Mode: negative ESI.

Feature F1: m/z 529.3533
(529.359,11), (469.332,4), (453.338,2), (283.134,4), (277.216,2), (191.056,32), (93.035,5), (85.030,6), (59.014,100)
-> Tentative composition C32H49O6-. Estimated probability 0.61. CE 27.5.
Assigned peaks: 59.014: C2H3O2-; 85.030: C4H5O2-; 93.035: C6H5O-; 191.056: C7H11O6-; 283.134: C18H19O3-; 529.359: C32H49O6- precursor

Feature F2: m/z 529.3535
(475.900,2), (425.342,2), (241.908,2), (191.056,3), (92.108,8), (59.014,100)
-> Tentative composition C32H49O6-. Estimated probability 0.66. CE 27.5.
Assigned peaks: 59.014: C2H3O2-

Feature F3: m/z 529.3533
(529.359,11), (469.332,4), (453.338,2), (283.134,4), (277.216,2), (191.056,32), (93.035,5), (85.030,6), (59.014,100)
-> Tentative composition C32H49O6-. Estimated probability 0.61. CE 27.5.
Assigned peaks: 59.014: C2H3O2-; 85.030: C4H5O2-; 93.035: C6H5O-; 191.056: C7H11O6-; 283.134: C18H19O3-; 529.359: C32H49O6- precursor

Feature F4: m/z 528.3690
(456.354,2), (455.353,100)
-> Formula candidates: C32H50NO5- (score 0.71, explains 72%). The first would be C32H51NO5 as [M-H]-. CE 27.5.

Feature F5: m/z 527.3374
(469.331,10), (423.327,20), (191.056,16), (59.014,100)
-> Tentative composition C32H47O6-. Estimated probability 0.83. CE 27.5.
Candidates for C32H48O6 [M-H]-, with the chance of each: Gloeophyllin D, C=C(CCC(C)C1CCC2C3=C(CC(OC(C)=O)C21C)C1(C)CCC(O)C(C)(C(=O)O)C1CC3=O)C(C)C: 0.20; CC(=O)OC1CCC2(C)C(CC(O)C3(C)C2C(=O)C=C2C4C(C)C(C)CCC4(C)CCC23C)C1(C)C(=O)O: 0.08; Gloeophyllin E, C=C(CCC(C)C1CCC2C3C(=O)CC4C(C)(CCC(O)C4(C)C(=O)O)C3=CC(OC(C)=O)C12C)C(C)C: 0.06; none of these: 0.66
Assigned peaks: 59.014: C2H3O2-; 191.056: C7H11O6-; 423.327: C29H43O2-; 469.331: C30H45O4-

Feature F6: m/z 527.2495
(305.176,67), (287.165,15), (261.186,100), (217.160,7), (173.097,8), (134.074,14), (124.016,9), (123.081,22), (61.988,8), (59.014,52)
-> Tentative composition C26H39O11-. Estimated probability 0.87. CE 27.5.
Assigned peaks: 59.014: C2H3O2-; 123.081: C8H11O-; 134.074: C9H10O-•; 173.097: C12H13O-; 217.160: C15H21O-; 261.186: C17H25O2-; 287.165: C18H23O3-; 305.176: C18H25O4-

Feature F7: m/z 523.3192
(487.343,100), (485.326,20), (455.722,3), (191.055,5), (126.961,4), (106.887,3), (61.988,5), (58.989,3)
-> Tentatively Asiatic Acid, CC1CCC2(C(=O)O)CCC3(C)C(=CCC4C5(C)CC(O)C(O)C(C)(CO)C5CCC43C)C2C1C or a related isomer (C30H48O5, [M+Cl]-). Estimated probability 0.66. CE 27.5.
Candidates for C30H48O5 [M+Cl]-, with the chance of each: Asiatic Acid, CC1CCC2(C(=O)O)CCC3(C)C(=CCC4C5(C)CC(O)C(O)C(C)(CO)C5CCC43C)C2C1C: 0.43; euscaphic acid, CC1CCC2(C(=O)O)CCC3(C)C(=CCC4C5(C)CC(O)C(O)C(C)(C)C5CCC43C)C2C1(C)O: 0.15; bayogenin, CC1(C)CCC2(C(=O)O)CCC3(C)C(=CCC4C5(C)CC(O)C(O)C(C)(CO)C5CCC43C)C2C1: 0.08; Madasiatic acid, CC1CCC2(C(=O)O)CCC3(C)C(=CCC4C5(C)CC(O)C(O)C(C)(C)C5C(O)CC43C)C2C1C: 0.06; uncaric acid, CC1CCC2(C(=O)O)CCC3(C)C(=CCC4C5(C)CCC(O)C(C)(C)C5C(O)CC43C)C2C1(C)O: 0.05; none of these: 0.23
Assigned peaks: 487.343: C30H47O5-

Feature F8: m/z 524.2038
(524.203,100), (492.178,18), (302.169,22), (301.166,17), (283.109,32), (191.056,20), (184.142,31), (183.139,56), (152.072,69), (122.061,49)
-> Tentative composition C27H30N3O8-. Estimated probability 0.63. CE 27.5.
Assigned peaks: 122.061: C7H8NO-; 152.072: C8H10NO2-; 183.139: C11H19O2-; 191.056: C7H11O6-; 283.109: C16H15N2O3-; 492.178: C26H26N3O7-; 524.203: C27H30N3O8- precursor

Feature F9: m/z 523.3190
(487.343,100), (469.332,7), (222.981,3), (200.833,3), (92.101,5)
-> Ion C30H48ClO5-, likely [M+Cl]- of C30H48O5; structure open. Estimated probability 0.74. CE 27.5.
Candidates for C30H48O5 [M+Cl]-, with the chance of each: euscaphic acid, CC1CCC2(C(=O)O)CCC3(C)C(=CCC4C5(C)CC(O)C(O)C(C)(C)C5CCC43C)C2C1(C)O: 0.22; Asiatic Acid, CC1CCC2(C(=O)O)CCC3(C)C(=CCC4C5(C)CC(O)C(O)C(C)(CO)C5CCC43C)C2C1C: 0.15; bayogenin, CC1(C)CCC2(C(=O)O)CCC3(C)C(=CCC4C5(C)CC(O)C(O)C(C)(CO)C5CCC43C)C2C1: 0.03; none of these: 0.60
Assigned peaks: 469.332: C30H45O4-; 487.343: C30H47O5-

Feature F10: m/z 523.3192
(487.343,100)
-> [M+Cl]- of C30H48O5; best candidate, uncertain: Asiatic Acid, CC1CCC2(C(=O)O)CCC3(C)C(=CCC4C5(C)CC(O)C(O)C(C)(CO)C5CCC43C)C2C1C. Likely class: Prenol lipids. Estimated probability 0.61. CE 27.5.
Candidates for C30H48O5 [M+Cl]-, with the chance of each: Asiatic Acid, CC1CCC2(C(=O)O)CCC3(C)C(=CCC4C5(C)CC(O)C(O)C(C)(CO)C5CCC43C)C2C1C: 0.61; euscaphic acid, CC1CCC2(C(=O)O)CCC3(C)C(=CCC4C5(C)CC(O)C(O)C(C)(C)C5CCC43C)C2C1(C)O: 0.11; bayogenin, CC1(C)CCC2(C(=O)O)CCC3(C)C(=CCC4C5(C)CC(O)C(O)C(C)(CO)C5CCC43C)C2C1: 0.09; none of these: 0.19
Assigned peaks: 487.343: C30H47O5-

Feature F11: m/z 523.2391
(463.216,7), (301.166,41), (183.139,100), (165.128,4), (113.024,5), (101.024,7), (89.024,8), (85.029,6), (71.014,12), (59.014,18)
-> Ion C23H39O13-, likely [M+CH3COO]- of C21H36O11; structure open. Estimated probability 0.75. CE 27.5.
Assigned peaks: 59.014: C2H3O2-; 71.014: C3H3O2-; 85.029: C4H5O2-; 89.024: C3H5O3-; 101.024: C4H5O3-; 113.024: C5H5O3-; 165.128: C11H17O-; 183.139: C11H19O2-; 301.166: C15H25O6-

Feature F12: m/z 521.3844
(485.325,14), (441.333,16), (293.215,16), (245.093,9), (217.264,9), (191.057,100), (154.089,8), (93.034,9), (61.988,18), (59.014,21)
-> By mass alone: 93.034 C6H5O-, 59.014 C2H3O2-. CE 27.5.

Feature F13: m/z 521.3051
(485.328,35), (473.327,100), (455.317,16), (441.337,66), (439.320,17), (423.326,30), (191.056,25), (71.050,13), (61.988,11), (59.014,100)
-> By mass alone: 71.050 C4H7O-, 59.014 C2H3O2-. CE 27.5.

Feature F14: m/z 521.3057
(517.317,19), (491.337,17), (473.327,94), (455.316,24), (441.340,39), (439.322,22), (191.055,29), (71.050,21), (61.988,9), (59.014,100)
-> Losses from the precursor: HPO3 to 441.340. By mass alone: 71.050 C4H7O-, 59.014 C2H3O2-. CE 27.5.

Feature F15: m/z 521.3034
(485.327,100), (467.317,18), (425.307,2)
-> Tentative composition C30H46ClO5-. Estimated probability 0.87. CE 27.5.
Assigned peaks: 467.317: C30H43O4-; 485.327: C30H45O5-

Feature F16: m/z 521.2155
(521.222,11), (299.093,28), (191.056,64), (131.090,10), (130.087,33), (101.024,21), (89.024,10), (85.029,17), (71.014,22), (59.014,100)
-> By mass alone: 130.087 C6H12NO2-, 101.024 C4H5O3-, 89.024 C3H5O3-, 85.029 C4H5O2-, 71.014 C3H3O2-, 59.014 C2H3O2-. CE 27.5.

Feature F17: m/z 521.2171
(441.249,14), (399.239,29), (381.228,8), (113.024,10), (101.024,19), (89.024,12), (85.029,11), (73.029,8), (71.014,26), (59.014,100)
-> Tentative composition C24H38ClO10-. Estimated probability 0.57. CE 27.5.
Assigned peaks: 59.014: C2H3O2-; 71.014: C3H3O2-; 73.029: C3H5O2-; 85.029: C4H5O2-; 89.024: C3H5O3-; 101.024: C4H5O3-; 113.024: C5H5O3-; 381.228: C21H33O6-; 399.239: C21H35O7-; 441.249: C23H37O8-

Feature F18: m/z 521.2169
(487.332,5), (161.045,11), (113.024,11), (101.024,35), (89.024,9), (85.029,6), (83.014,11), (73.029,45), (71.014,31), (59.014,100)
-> Tentative composition C24H38ClO10-. Estimated probability 0.51. CE 27.5.
Assigned peaks: 59.014: C2H3O2-; 71.014: C3H3O2-; 73.029: C3H5O2-; 83.014: C4H3O2-; 85.029: C4H5O2-; 89.024: C3H5O3-; 101.024: C4H5O3-; 113.024: C5H5O3-; 161.045: C6H9O5-

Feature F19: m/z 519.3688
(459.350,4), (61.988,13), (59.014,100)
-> Tentative composition C31H51O6-. Estimated probability 0.78. CE 27.5.
Assigned peaks: 59.014: C2H3O2-

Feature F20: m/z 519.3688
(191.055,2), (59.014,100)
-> Tentative composition C31H51O6-. Estimated probability 0.78. CE 27.5.
Assigned peaks: 59.014: C2H3O2-

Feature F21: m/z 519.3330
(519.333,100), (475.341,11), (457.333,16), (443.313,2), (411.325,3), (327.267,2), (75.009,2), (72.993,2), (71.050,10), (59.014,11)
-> By mass alone: 75.009 C2H3O3-, 72.993 C2HO3-, 71.050 C4H7O-, 59.014 C2H3O2-. Formula candidates: C30H47O7- (score 0.32, explains 78%). CE 27.5.

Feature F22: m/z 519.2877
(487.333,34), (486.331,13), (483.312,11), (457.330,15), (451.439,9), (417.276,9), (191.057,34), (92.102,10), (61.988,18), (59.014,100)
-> Tentative composition C30H44ClO5-. CE 27.5.

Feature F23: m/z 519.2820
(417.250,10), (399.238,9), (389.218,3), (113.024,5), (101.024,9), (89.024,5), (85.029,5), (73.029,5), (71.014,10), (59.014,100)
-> Tentative composition C25H43O11-. Estimated probability 0.84. CE 27.5.
Assigned peaks: 59.014: C2H3O2-; 71.014: C3H3O2-; 73.029: C3H5O2-; 85.029: C4H5O2-; 89.024: C3H5O3-; 101.024: C4H5O3-; 113.024: C5H5O3-; 399.238: C21H35O7-; 417.250: C21H37O8-

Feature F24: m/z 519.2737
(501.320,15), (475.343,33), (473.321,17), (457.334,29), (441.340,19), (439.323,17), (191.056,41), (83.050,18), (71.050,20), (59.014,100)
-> By mass alone: 83.050 C5H7O-, 71.050 C4H7O-, 59.014 C2H3O2-. CE 27.5.

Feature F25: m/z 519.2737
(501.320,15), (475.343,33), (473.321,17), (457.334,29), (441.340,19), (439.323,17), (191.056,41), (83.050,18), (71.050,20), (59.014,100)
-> By mass alone: 83.050 C5H7O-, 71.050 C4H7O-, 59.014 C2H3O2-. CE 27.5.

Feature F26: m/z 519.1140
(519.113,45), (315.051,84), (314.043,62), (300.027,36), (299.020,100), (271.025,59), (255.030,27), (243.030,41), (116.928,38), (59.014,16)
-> Tentatively isorhamnetin 3-(6''-acetylgalactoside), COc1cc(-c2oc3cc(O)cc(O)c3c(=O)c2OC2OC(COC(C)=O)C(O)C(O)C2O)ccc1O or a related isomer (C24H24O13, [M-H]-). Likely class: Flavonoids. Estimated probability 0.52. CE 27.5.
Candidates for C24H24O13 [M-H]-, with the chance of each: isorhamnetin 3-(6''-acetylgalactoside), COc1cc(-c2oc3cc(O)cc(O)c3c(=O)c2OC2OC(COC(C)=O)C(O)C(O)C2O)ccc1O: 0.19; none of these: 0.81
Assigned peaks: 59.014: C2H3O2-; 243.030: C13H7O5-; 300.027: C15H8O7-•; 314.043: C16H10O7-•; 315.051: C16H11O7-; 519.113: C24H23O13- precursor

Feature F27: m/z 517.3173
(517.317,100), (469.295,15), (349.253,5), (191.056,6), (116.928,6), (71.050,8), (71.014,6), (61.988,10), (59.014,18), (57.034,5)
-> By mass alone: 71.050 C4H7O-, 71.014 C3H3O2-, 59.014 C2H3O2-, 57.034 C3H5O-. Formula candidates: C31H41N4O3- (score 0.25, explains 85%). CE 27.5.

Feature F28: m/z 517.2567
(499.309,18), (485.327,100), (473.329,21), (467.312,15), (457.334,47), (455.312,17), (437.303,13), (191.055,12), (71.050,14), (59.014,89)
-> By mass alone: 71.050 C4H7O-, 59.014 C2H3O2-. CE 27.5.

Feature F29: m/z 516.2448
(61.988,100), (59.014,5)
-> Tentative composition C24H38NO11-. Estimated probability 0.65. CE 27.5.
Assigned peaks: 59.014: C2H3O2-

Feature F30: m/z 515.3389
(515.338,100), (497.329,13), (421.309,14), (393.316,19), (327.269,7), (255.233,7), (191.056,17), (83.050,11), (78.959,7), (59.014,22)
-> Tentative composition C31H47O6-. Estimated probability 0.75. CE 27.5.
Assigned peaks: 59.014: C2H3O2-; 83.050: C5H7O-; 191.056: C7H11O6-; 255.233: C16H31O2-; 327.269: C23H35O-; 393.316: C28H41O-; 421.309: C29H41O2-; 515.338: C31H47O6- precursor

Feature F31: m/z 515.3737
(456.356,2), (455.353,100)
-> Tentative composition C32H51O5-. Estimated probability 0.52. CE 27.5.
Assigned peaks: 455.353: C30H47O3-

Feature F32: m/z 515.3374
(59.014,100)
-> Tentative composition C31H47O6-. Estimated probability 0.81. CE 27.5.
Assigned peaks: 59.014: C2H3O2-

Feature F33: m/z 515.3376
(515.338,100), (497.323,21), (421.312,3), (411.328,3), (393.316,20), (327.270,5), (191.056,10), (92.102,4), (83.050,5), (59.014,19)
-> Tentative composition C31H47O6-. Estimated probability 0.75. CE 27.5.
Assigned peaks: 59.014: C2H3O2-; 83.050: C5H7O-; 191.056: C7H11O6-; 327.270: C23H35O-; 393.316: C28H41O-; 421.312: C29H41O2-; 515.338: C31H47O6- precursor

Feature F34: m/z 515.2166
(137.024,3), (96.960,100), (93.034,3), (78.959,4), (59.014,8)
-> By mass alone: 59.014 C2H3O2-. Formula candidates: C22H35N4O8S- (score 0.21, explains 92%). CE 27.5.

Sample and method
Source given for the study: Nerium oleander
Mass spectrometer: Q Exactive
Project: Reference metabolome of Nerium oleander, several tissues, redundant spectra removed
